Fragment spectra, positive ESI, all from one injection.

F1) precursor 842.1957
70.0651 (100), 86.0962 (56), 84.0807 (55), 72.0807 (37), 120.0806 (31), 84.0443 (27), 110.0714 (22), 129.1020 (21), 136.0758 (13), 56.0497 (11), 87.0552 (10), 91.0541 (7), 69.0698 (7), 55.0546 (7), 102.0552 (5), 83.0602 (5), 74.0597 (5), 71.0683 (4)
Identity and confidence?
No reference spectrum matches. No formula scored well. Small ions: 136.0758 C8H10NO+, 129.1020 C6H13N2O+, 120.0806 C8H10N+, 110.0714 C5H8N3+, 102.0552 C4H8NO2+, 91.0541 C7H7+, 87.0552 C3H7N2O+, 86.0962 C5H12N+, 84.0807 C5H10N+, 84.0443 C4H6NO+, 83.0602 C4H7N2+, 72.0807 C4H10N+, 70.0651 C4H8N+, 69.0698 C5H9+, 56.0497 C3H6N+, 55.0546 C4H7+. Commonly read as 120.0806 (phenylalanine immonium), 110.0714 (histidine immonium), 86.0962 (leucine or isoleucine immonium), though other structures fit. Retention time: 5.0 min.

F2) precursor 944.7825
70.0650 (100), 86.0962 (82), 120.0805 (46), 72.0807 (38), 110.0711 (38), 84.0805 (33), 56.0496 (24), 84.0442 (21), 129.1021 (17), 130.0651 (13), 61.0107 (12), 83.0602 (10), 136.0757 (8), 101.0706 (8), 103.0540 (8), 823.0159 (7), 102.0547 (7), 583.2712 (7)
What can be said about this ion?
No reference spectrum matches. No formula scored well. Small ions: 136.0757 C8H10NO+, 130.0651 C9H8N+, 129.1021 C6H13N2O+, 120.0805 C8H10N+, 110.0711 C5H8N3+, 103.0540 C8H7+, 102.0547 C4H8NO2+, 101.0706 C4H9N2O+, 86.0962 C5H12N+, 84.0805 C5H10N+, 84.0442 C4H6NO+, 83.0602 C4H7N2+, 72.0807 C4H10N+, 70.0650 C4H8N+, 56.0496 C3H6N+. Commonly read as 120.0805 (phenylalanine immonium), 110.0711 (histidine immonium), 86.0962 (leucine or isoleucine immonium), though other structures fit. Retention time: 5.6 min.

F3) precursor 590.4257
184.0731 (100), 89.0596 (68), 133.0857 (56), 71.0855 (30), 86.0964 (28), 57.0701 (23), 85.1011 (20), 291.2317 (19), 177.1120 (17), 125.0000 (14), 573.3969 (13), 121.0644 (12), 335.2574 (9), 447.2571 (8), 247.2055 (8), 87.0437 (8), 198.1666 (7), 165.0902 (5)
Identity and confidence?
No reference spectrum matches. No formula scored well. Small ions: 133.0857 C6H13O3+, 121.0644 C8H9O+, 89.0596 C4H9O2+, 87.0437 C4H7O2+, 86.0964 C5H12N+, 85.1011 C6H13+, 71.0855 C5H11+, 57.0701 C4H9+. Commonly read as 133.0857 (polyethylene glycol unit), 89.0596 (polyethylene glycol unit), though other structures fit. Retention time: 8.0 min.

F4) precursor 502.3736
89.0596 (100), 359.2047 (58, C18H31O7+), 133.0859 (54), 121.0648 (50, C8H9O+), 71.0854 (42, C5H11+), 485.3485 (37, C27H49O7+), 57.0701 (35, C4H9+), 85.1012 (32, C6H13+), 291.2314 (31), 177.1124 (22), 165.0915 (20, C10H13O2+), 247.2056 (14, C17H27O+), 209.1177 (13, C12H17O3+), 502.3689 (11, precursor), 135.0803 (10, C9H11O+), 91.0542 (10, C7H7+), 147.0812 (9, C10H11O+), 93.0698 (9, C7H9+)
Annotation?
Tentatively CCCCCCCCCc1ccc(OCCOCCOCCOCCOCCOCCO)cc1 or a related isomer (C27H48O7, [M+NH4]+). Confidence 0.51. Retention time: 8.0 min.
Chance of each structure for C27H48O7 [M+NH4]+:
- CCCCCCC(C)(C)c1ccc(OCCOCCOCCOCCOCCOCCO)cc1 (0.21)
- CCCCCCCCCc1ccc(OCCOCCOCCOCCOCCOCCO)cc1 (0.14)
- other (0.65)

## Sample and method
Species: Mus musculus
Acquired on: Q Exactive
Genotype: Baat knockout
Material: cecum
Extract: 70% methanol
Dataset: BAAT knockout mouse metabolome
Accession: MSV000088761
